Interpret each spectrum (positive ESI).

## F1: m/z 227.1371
(112.049,36), (114.064,23), (125.069,8) (C6H9N2O+), (135.090,23) (C8H11N2+ loss of C3H8O3), (136.098,17) (C8H12N2+•)
(137.105,12), (149.105,29) (C9H13N2+ loss of C2H6O3), (151.082,5), (163.124,8), (165.100,5) (C9H13N2O+ loss of C2H6O2)
(179.119,8), (191.117,9) (C11H15N2O+ loss of 2 H2O), (209.128,34) (C11H17N2O2+ loss of H2O), (227.138,100) (precursor)
Annotation: Composition C11H19N2O3+; not identified further. This scan alone may not settle the call. Retention time: 20 s.

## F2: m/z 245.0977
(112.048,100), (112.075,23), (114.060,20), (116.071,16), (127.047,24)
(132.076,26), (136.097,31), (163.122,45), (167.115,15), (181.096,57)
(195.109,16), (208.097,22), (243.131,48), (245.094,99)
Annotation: Not annotated. Retention time: 25 s.

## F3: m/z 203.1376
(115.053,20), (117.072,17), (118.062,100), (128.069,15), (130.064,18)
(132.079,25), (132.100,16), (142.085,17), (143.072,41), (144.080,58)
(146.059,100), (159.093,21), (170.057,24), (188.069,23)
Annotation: Composition C9H19N2O3+; not identified further. Much of the strong signal is not assigned to this ion. Retention time: 40 s.

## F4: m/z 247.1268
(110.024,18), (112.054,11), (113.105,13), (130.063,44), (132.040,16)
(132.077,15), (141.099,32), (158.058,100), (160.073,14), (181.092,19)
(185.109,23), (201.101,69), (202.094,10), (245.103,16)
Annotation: Unassigned. Retention time: 43 s.

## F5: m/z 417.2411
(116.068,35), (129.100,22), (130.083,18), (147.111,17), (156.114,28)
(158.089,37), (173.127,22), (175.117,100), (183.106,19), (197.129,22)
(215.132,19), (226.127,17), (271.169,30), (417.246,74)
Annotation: By mass alone: 147.111 C6H15N2O2+. Retention time: 54 s.

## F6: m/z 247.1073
(130.062,31), (132.043,19) (C8H6NO+), (146.059,9) (C9H8NO+), (158.059,100) (C10H8NO+ loss of C3H7NO2), (159.065,9)
(160.073,8) (C10H10NO+ loss of C3H5NO2), (175.087,8), (176.082,5), (185.107,23) (C12H13N2+ loss of CH2O3), (186.053,5) (C11H8NO2+ loss of C2H7NO)
(201.100,42) (C12H13N2O+ loss of CH2O2), (202.103,9), (231.111,9), (247.105,11) (precursor)
Annotation: C13H15N2O3+; most likely C13H14N2O3 as [M+H]+. No structure assigned. Retention time: 58 s.
Chance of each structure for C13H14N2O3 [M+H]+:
- CC1NC(C(=O)O)CC12C(=O)Nc1ccccc12 (in silico), p=0.15
- CC1NC(C)C2(OC1=O)C(=O)Nc1ccccc12 (in silico), p=0.03
- not listed, p=0.82

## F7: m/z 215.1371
(100.070,6), (111.087,7), (121.076,6), (122.077,4), (128.069,100) (C6H10NO2+ loss of C4H9NO)
(129.073,15), (135.092,5), (136.077,4), (155.080,13) (C7H11N2O2+ loss of C3H8O), (157.074,4)
(170.090,4), (170.109,6), (173.093,7), (213.120,7)
Annotation: C10H19N2O3+; most likely C10H18N2O3 as [M+H]+. No structure assigned. Retention time: 60 s.

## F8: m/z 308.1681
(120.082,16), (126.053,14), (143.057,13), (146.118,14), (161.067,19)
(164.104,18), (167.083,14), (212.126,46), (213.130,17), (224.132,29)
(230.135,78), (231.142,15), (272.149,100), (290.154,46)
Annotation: Ion formula probably C13H26NO7+. This scan alone may not settle the call. Retention time: 63 s.

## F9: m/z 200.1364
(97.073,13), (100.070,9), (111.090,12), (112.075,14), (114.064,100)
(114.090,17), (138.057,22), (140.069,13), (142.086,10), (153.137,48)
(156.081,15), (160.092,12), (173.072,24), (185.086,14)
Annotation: By mass alone: 153.137 C9H17N2+. Retention time: 69 s.

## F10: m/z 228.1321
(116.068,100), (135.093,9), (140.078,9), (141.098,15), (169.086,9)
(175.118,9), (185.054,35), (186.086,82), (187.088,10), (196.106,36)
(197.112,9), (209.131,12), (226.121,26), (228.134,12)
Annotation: Precursor loses CH4O to 196.106. Retention time: 69 s.

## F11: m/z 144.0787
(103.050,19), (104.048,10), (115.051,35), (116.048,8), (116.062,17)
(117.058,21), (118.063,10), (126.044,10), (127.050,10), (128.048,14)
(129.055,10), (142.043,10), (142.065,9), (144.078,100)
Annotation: Precursor loses C2H4 to 116.048. By mass alone: 116.048 C8H6N+, 104.048 C7H6N+. Retention time: 78 s.

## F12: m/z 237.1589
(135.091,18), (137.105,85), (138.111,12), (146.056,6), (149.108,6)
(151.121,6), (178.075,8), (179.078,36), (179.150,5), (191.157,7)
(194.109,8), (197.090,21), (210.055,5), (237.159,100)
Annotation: Ion formula probably C13H21N2O2+. Much of the strong signal is not assigned to this ion. Retention time: 85 s.

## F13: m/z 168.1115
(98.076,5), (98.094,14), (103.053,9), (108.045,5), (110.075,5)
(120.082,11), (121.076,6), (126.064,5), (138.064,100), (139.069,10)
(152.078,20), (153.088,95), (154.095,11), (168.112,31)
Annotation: Ion formula probably C8H14N3O+. The call may need more than this one scan. Much of the strong signal is not assigned to this ion. Retention time: 88 s.

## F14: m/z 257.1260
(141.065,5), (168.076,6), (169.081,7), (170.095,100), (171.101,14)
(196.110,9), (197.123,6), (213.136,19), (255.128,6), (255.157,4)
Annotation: Ranked ion formulas (unconfirmed): C15H17N2O2+, score 0.27. Precursor loses CO2 to 213.136. By mass alone: 170.095 C12H12N+. Retention time: 93 s.

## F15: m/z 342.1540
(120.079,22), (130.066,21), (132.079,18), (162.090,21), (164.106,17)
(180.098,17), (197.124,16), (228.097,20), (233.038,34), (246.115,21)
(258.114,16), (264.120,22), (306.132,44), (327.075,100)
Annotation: Precursor loses 2 H2O to 306.132, C6H12O6 to 162.090. By mass alone: 164.106 C10H14NO+, 132.079 C9H10N+, 120.079 C8H10N+. Retention time: 99 s.

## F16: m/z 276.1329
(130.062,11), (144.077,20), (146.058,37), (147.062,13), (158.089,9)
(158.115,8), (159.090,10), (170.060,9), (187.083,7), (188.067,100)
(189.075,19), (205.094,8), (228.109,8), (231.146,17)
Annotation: Composition C14H18N3O3+; not identified further. This scan alone may not settle the call. Much of the strong signal is not assigned to this ion. Retention time: 105 s.

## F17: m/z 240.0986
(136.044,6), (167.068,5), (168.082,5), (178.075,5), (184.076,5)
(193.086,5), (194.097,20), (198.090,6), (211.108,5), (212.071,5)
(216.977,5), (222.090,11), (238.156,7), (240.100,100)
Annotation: No annotation. Retention time: 111 s.

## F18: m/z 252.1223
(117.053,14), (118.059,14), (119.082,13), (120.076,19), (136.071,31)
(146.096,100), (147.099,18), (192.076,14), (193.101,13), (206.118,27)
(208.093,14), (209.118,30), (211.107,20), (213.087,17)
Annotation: By mass alone: 146.096 C10H12N+, 117.053 C5H9O3+. Retention time: 122 s.

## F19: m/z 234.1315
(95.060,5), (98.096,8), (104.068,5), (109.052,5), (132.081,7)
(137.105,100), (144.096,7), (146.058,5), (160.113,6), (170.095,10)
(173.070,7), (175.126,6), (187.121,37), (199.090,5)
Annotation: By mass alone: 137.105 C8H13N2+, 98.096 C6H12N+, 95.060 C5H7N2+. Retention time: 123 s.

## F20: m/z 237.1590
(95.059,4) (C5H7N2+), (123.089,3), (132.081,4) (C9H10N+), (137.105,74) (C8H13N2+), (138.109,10)
(178.080,3), (237.159,100) (precursor)
Annotation: C13H21N2O2+; most likely C13H20N2O2 as [M+H]+. No structure assigned. Retention time: 125 s.

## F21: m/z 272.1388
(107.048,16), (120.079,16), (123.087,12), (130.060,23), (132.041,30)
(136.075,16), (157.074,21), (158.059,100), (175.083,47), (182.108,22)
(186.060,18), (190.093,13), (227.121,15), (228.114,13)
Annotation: By mass alone: 157.074 C10H9N2+, 136.075 C8H10NO+. Retention time: 129 s.

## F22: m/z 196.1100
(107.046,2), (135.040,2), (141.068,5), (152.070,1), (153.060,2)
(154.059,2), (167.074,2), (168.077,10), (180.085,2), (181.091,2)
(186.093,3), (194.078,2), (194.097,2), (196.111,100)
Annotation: Ion formula probably C14H14N+. The call may need more than this one scan. Retention time: 131 s.

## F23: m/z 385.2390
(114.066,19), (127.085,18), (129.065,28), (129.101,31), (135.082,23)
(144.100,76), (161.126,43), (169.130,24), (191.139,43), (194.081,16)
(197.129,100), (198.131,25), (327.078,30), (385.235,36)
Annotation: By mass alone: 129.065 C5H9N2O2+. Retention time: 136 s.

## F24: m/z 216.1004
(168.077,5), (169.087,100) (C12H11N+•), (170.091,29), (198.090,46) (C13H12NO+ loss of H2O), (199.094,8)
Annotation: Ion formula probably C13H14NO2+. The call may need more than this one scan. Retention time: 139 s.

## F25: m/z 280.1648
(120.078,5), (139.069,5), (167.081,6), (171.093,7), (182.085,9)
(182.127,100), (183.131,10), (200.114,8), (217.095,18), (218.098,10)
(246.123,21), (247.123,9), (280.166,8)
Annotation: Ranked ion formulas (unconfirmed): C14H22N3O3+, score 0.11. Retention time: 142 s.

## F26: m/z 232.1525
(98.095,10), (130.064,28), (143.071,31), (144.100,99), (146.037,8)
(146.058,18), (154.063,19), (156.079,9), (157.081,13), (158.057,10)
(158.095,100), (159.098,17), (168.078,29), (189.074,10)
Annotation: Ion formula probably C11H22NO4+. Retention time: 144 s.

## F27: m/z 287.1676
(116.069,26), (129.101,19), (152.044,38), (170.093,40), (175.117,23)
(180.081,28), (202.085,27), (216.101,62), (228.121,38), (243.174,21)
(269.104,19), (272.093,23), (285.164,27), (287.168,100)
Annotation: By mass alone: 129.101 C6H13N2O+, 116.069 C5H10NO2+. Retention time: 146 s.

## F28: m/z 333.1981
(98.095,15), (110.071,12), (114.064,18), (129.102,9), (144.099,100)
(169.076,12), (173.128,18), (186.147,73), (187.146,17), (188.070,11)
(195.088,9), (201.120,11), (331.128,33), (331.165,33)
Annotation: By mass alone: 129.102 C6H13N2O+, 98.095 C6H12N+. Retention time: 146 s.

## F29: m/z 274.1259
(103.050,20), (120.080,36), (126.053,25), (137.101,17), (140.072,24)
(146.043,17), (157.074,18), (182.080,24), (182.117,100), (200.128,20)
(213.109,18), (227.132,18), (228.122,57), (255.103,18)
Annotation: Ranked ion formulas (unconfirmed): C12H20NO6+, score 0.42. By mass alone: 120.080 C8H10N+. Retention time: 147 s.

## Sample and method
Source given for the study: animalia
Instrument: maXis
Preparation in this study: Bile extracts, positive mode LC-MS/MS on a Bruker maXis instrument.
Material: bile
Method: positive mode LC-MS/MS, maXis
Study: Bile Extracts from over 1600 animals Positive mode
Keywords: Bile Acids, Animals, Bile Salts
Accession: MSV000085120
